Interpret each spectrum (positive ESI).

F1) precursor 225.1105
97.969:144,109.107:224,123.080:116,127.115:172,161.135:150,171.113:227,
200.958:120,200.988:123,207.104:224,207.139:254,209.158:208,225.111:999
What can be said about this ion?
Ion formula probably C10H18NaO4+. This scan alone may not settle the call. Elutes at 3.5 min.

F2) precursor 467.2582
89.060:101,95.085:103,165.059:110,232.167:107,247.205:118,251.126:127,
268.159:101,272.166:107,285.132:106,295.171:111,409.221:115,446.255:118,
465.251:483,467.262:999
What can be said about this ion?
By mass alone: 95.085 C7H11+, 89.060 C4H9O2+. Elutes at 3.4 min.

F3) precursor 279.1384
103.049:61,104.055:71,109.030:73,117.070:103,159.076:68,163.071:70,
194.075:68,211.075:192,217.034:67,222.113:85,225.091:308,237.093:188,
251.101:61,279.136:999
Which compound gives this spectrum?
Precursor loses C5H8 to 211.075. By mass alone: 159.076 C6H11N2O3+, 117.070 C9H9+. Elutes at 3.3 min.

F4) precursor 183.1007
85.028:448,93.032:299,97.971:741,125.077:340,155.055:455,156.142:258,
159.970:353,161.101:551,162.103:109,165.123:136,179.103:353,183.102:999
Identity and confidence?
Ion formula probably C10H15O3+. This scan alone may not settle the call. Elutes at 3.4 min.

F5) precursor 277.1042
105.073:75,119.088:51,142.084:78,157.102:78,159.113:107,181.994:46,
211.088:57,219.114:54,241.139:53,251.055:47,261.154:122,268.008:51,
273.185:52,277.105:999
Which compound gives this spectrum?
Ion formula probably C13H18NaO5+. This scan alone may not settle the call. Elutes at 3.5 min.

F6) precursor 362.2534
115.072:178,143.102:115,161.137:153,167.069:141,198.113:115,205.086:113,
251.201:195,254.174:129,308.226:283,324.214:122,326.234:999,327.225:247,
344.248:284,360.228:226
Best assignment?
Ion formula probably C18H36NO6+. Elutes at 3.3 min.

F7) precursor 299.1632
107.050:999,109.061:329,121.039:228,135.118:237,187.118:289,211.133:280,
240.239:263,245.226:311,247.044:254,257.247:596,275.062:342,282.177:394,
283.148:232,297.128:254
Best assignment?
Composition C19H23O3+; not identified further. This scan alone may not settle the call. Some main peaks are unassigned, so the spectrum may be mixed. Elutes at 3.5 min.

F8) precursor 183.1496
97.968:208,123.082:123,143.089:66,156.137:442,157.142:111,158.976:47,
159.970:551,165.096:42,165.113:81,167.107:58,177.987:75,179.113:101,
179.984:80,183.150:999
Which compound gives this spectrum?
Composition C10H19N2O+; not identified further. This scan alone may not settle the call. Elutes at 3.3 min.

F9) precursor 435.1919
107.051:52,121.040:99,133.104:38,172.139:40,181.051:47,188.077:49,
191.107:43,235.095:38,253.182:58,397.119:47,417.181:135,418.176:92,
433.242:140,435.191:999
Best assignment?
Ion formula probably C25H27N2O5+. Elutes at 3.5 min.

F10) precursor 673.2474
151.041:28,155.073:30,181.050:999 C9H9O4+,182.054:91,199.060:85 C9H11O5+,219.100:44,
313.095:123,313.148:30,325.090:113,327.203:24,331.154:118 C19H23O5+,343.103:251 C15H19O9+,
343.157:48,344.110:46
What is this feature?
Ion formula probably C34H41O14+. Likely class: Tannins. (p = 0.88). Elutes at 3.5 min.

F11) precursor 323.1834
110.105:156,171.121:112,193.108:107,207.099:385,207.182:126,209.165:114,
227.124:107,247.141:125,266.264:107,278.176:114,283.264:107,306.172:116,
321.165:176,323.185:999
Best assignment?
Ion formula probably C16H28NaO5+. Another ion of the same compound would help confirm this. Elutes at 3.5 min.

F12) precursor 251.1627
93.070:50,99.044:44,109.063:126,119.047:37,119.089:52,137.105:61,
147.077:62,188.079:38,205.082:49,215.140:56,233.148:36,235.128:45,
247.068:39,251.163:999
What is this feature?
By mass alone: 147.077 C5H11N2O3+, 99.044 C5H7O2+, 93.070 C7H9+. Elutes at 3.4 min.

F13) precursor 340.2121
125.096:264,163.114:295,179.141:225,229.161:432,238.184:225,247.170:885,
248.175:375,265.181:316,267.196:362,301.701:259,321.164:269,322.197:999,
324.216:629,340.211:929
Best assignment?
Ion formula probably C18H30NO5+. Elutes at 3.5 min.

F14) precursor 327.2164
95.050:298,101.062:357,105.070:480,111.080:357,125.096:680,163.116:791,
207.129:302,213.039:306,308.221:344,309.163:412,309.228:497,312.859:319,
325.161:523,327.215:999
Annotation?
By mass alone: 105.070 C8H9+. Elutes at 3.3 min.

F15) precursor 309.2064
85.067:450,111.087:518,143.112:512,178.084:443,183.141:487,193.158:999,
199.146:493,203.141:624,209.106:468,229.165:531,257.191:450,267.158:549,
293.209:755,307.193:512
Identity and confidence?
Ion formula probably C18H29O4+. Some main peaks are unassigned, so the spectrum may be mixed. Elutes at 3.4 min.

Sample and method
Species: Homo sapiens
Acquired on: maXis
Preparation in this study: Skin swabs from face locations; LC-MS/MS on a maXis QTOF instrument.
Treatment: Colgate facial cleanser
Time: day 1, 0 hours after first use
Material: facial skin swab
Data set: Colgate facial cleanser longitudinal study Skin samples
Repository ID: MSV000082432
